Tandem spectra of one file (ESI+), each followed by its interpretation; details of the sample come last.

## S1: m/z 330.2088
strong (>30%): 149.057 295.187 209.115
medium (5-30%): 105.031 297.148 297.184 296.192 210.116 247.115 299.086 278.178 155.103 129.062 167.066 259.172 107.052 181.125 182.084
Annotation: Ion formula probably C20H28NO3+. A better scan would help confirm this. Confidence 0.79. Elutes at 3.8 min.
Peak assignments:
  209.115 C12H17O3+
  149.057 C9H9O2+
  105.031 C7H5O+

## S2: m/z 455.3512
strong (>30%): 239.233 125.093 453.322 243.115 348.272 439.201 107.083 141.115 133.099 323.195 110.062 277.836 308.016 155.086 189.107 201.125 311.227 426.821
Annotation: Ion formula probably C30H47O3+. This ion alone may not settle the call. Elutes at 7.9 min.

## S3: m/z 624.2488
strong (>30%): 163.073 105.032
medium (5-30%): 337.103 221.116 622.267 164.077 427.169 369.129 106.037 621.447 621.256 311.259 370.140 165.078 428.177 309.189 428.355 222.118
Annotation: Ion formula probably C26H42NO16+. A better scan would help confirm this. Confidence 0.79. Elutes at 6.9 min.
Peak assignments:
  428.177 C16H30NO12+
  427.169 C24H27O7+
  337.103 C20H17O5+
  309.189 C14H29O7+
  221.116 C13H17O3+
  163.073 C10H11O2+
  105.032 C7H5O+

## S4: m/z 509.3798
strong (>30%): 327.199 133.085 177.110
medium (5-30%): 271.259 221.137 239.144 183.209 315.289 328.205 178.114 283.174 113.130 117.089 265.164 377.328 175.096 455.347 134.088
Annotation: Ion formula probably C30H53O6+. A better scan would help confirm this. Confidence 0.79. Elutes at 6.8 min.
Peak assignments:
  455.347 C30H47O3+ (loss of 3 H2O)
  377.328 C21H45O5+
  315.289 C19H39O3+
  271.259 C17H35O2+
  265.164 C12H25O6+
  239.144 C17H19O+
  183.209 C13H27+
  175.096 C8H15O4+
  117.089 C6H13O2+
  113.130 C8H17+

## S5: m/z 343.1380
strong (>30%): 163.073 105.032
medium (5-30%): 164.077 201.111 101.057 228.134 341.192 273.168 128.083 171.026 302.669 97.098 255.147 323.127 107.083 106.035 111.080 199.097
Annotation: Ion formula probably C16H23O8+. This ion alone may not settle the call. Confidence 0.58. Elutes at 5.5 min.
Peak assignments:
  201.111 C10H17O4+
  199.097 C10H15O4+
  171.026 C7H7O5+
  163.073 C10H11O2+
  111.080 C7H11O+
  105.032 C7H5O+
  101.057 C5H9O2+

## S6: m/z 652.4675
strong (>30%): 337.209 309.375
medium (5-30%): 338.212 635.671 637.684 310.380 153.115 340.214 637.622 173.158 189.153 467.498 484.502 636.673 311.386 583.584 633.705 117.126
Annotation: Ion formula probably C35H68NNaO6P+. This ion alone may not settle the call. Confidence 0.53. Elutes at 7.7 min.
Peak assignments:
  117.126 C7H17O+

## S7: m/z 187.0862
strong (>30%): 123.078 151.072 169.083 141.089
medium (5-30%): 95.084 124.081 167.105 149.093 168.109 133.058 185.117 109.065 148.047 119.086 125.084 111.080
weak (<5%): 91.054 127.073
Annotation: Ion formula probably C11H11N2O+. This spectrum alone may not be enough to confirm it. Some main peaks are unassigned, so the spectrum may be mixed. Elutes at 2.4 min.

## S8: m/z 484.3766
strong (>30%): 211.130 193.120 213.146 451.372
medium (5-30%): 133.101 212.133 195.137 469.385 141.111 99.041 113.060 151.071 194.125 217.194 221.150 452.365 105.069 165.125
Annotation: Ion formula probably C29H51NNaO3+. This ion alone may not settle the call. Confidence 0.57. Elutes at 8.5 min.
Peak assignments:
  217.194 C16H25+
  195.137 C12H19O2+
  151.071 C7H12NaO2+
  133.101 C10H13+
  113.060 C6H9O2+
  105.069 C8H9+
  99.041 C3H8NaO2+

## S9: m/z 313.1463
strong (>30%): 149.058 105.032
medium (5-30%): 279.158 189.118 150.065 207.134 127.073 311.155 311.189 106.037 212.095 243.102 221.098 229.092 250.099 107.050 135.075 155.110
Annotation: Ion formula probably C19H21O4+. A better scan would help confirm this. Confidence 0.82. Elutes at 3.4 min.
Peak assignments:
  243.102 C15H15O3+ (loss of C4H6O)
  149.058 C9H9O2+
  127.073 C7H11O2+
  107.050 C7H7O+
  105.032 C7H5O+

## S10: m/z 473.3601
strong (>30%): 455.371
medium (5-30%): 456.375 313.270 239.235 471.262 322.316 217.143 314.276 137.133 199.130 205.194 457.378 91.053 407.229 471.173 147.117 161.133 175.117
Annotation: Ion formula probably C30H49O4+. A better scan would help confirm this. Some main peaks are unassigned, so the spectrum may be mixed. Elutes at 7.9 min.

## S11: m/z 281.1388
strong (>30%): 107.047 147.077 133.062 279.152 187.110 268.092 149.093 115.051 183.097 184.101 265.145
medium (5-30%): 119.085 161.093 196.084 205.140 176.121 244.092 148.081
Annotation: Ion formula probably C15H21O5+. A better scan would help confirm this. Some main peaks are unassigned, so the spectrum may be mixed. Elutes at 3.1 min.

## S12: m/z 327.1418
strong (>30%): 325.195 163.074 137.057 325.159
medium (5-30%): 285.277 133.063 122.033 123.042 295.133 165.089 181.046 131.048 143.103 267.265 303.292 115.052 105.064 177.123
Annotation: Ion formula probably C14H24NaO7+. This spectrum alone may not be enough to confirm it. Confidence 0.73. Elutes at 3.2 min.
Peak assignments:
  181.046 C7H10NaO4+
  177.123 C10H18NaO+
  163.074 C10H11O2+
  131.048 C9H7O+

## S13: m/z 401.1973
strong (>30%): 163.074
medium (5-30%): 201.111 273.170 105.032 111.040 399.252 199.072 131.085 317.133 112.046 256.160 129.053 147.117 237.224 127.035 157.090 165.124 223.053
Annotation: Ion C23H29O6+, likely [M+H]+ of C23H28O6; structure open. Likely class: Benzene and substituted derivatives. A better scan would help confirm this. Confidence 0.81. Elutes at 6.1 min.
Candidates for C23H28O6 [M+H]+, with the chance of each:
  2-[2-(2-benzoyloxypropoxy)propoxy]propyl benzoate, CC(COC(=O)c1ccccc1)OCC(C)OCC(C)OC(=O)c1ccccc1 39%
  3-[3-(3-benzoyloxypropoxy)propoxy]propyl benzoate, O=C(OCCCOCCCOCCCOC(=O)c1ccccc1)c1ccccc1 13%
  other 48%
Peak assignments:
  317.133 C18H21O5+ (loss of C5H8O)
  201.111 C10H17O4+
  163.074 C10H11O2+
  147.117 C11H15+
  131.085 C10H11+
  129.053 C6H9O3+
  105.032 C7H5O+

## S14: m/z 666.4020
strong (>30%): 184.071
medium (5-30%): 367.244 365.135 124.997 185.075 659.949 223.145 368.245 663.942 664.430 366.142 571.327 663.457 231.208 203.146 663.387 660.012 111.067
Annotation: Probably PC 24:2;O3, C32H60NO11P, as [M+H]+. A better scan would help confirm this. Confidence 0.75. Elutes at 6.4 min.
Peak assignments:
  571.327 C26H52O11P+ (loss of C6H9N)
  367.244 C21H35O5+
  231.208 C17H27+
  184.071 C5H15NO4P+

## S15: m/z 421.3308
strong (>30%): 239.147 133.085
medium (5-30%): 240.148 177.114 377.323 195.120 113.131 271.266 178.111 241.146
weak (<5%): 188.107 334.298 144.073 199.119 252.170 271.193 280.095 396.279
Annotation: Ion formula probably C26H45O4+. A better scan would help confirm this. Some main peaks are unassigned, so the spectrum may be mixed. Elutes at 6.8 min.

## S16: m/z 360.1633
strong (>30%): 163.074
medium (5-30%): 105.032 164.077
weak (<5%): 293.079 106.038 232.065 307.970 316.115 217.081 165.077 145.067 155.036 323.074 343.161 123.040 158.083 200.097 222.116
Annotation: Ion formula probably C16H26NO8+. A better scan would help confirm this. Confidence 0.69. Elutes at 0.9 min.
Peak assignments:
  163.074 C10H11O2+
  105.032 C7H5O+

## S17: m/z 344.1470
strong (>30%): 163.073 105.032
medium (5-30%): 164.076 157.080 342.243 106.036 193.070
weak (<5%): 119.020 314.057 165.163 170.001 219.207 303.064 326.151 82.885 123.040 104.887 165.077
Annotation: Ion formula probably C19H22NO5+. A better scan would help confirm this. Confidence 0.61. Elutes at 1.3 min.
Peak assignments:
  163.073 C10H11O2+
  105.032 C7H5O+

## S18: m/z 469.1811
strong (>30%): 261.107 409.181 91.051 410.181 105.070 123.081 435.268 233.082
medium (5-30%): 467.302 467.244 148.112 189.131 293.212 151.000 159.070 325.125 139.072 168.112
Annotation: Likely Evatanepag, CC(C)(C)c1ccc(CN(Cc2cccc(OCC(=O)O)c2)S(=O)(=O)c2cccnc2)cc1 (C25H28N2O5S, [M+H]+). A better scan would help confirm this. Confidence 0.75. Elutes at 4.9 min.
Candidates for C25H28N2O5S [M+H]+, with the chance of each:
  Evatanepag, CC(C)(C)c1ccc(CN(Cc2cccc(OCC(=O)O)c2)S(=O)(=O)c2cccnc2)cc1 75%
  other 25%
Peak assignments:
  325.125 C20H21O2S+
  261.107 C14H17N2OS+
  189.131 C10H21OS+
  148.112 C10H14N+
  139.072 C3H11N2O4+
  123.081 C8H11O+
  105.070 C8H9+
  91.051 C2H7N2O2+

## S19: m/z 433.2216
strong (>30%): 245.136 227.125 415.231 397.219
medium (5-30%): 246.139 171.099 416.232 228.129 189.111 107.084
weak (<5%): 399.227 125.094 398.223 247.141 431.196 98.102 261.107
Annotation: Ion formula probably C24H33O7+. This spectrum alone may not be enough to confirm it. Confidence 0.52. Elutes at 4.2 min.
Peak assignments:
  245.136 C12H21O5+
  227.125 C12H19O4+
  189.111 C9H17O4+
  171.099 C9H15O3+
  125.094 C8H13O+
  107.084 C8H11+

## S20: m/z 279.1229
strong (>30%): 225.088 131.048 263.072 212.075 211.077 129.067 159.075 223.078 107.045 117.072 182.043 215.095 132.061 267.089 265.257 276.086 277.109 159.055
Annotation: Ion formula probably C15H19O5+. Some main peaks are unassigned, so the spectrum may be mixed. Elutes at 2.7 min.

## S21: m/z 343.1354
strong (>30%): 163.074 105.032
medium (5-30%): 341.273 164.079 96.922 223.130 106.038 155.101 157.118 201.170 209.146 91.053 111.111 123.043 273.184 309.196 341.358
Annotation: Ion formula probably C16H23O8+. A better scan would help confirm this. Confidence 0.72. Elutes at 8.8 min.
Peak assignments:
  223.130 C13H19O3+
  163.074 C10H11O2+
  123.043 C7H7O2+
  105.032 C7H5O+
  91.053 C7H7+

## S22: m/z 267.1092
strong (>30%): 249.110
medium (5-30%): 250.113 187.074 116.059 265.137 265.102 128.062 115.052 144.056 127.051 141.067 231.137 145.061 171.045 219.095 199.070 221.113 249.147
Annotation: Ion formula probably C14H16N2NaO2+. This ion alone may not settle the call. Some main peaks are unassigned, so the spectrum may be mixed. Elutes at 2.7 min.

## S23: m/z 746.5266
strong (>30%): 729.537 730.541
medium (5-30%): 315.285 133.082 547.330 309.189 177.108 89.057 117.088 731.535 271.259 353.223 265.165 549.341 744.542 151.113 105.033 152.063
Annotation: Ion formula probably C36H76NO14+. This spectrum alone may not be enough to confirm it. Elutes at 6.6 min.

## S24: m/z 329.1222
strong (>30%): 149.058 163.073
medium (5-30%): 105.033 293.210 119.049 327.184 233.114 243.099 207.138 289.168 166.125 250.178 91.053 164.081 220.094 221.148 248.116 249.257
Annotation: Ion C16H17N4O4+, likely [M+H]+ of C16H16N4O4; structure open. A better scan would help confirm this. Confidence 0.72. Elutes at 5.7 min.
Peak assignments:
  233.114 C14H17O3+ (loss of C2N4O)
  164.081 C8H10N3O+
  149.058 C9H9O2+
  119.049 C8H7O+
  105.033 C7H5O+
  91.053 C7H7+

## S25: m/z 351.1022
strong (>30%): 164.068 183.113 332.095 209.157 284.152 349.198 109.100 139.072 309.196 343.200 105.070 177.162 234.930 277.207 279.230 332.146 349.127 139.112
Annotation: Ion formula probably C16H16N4NaO4+. This ion alone may not settle the call. Elutes at 5.7 min.

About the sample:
Organism: Homo sapiens
Mass spectrometer: maXis
Study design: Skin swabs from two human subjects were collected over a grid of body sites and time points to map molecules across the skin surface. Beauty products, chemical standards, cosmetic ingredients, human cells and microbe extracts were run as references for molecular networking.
Material: skin swab
Study: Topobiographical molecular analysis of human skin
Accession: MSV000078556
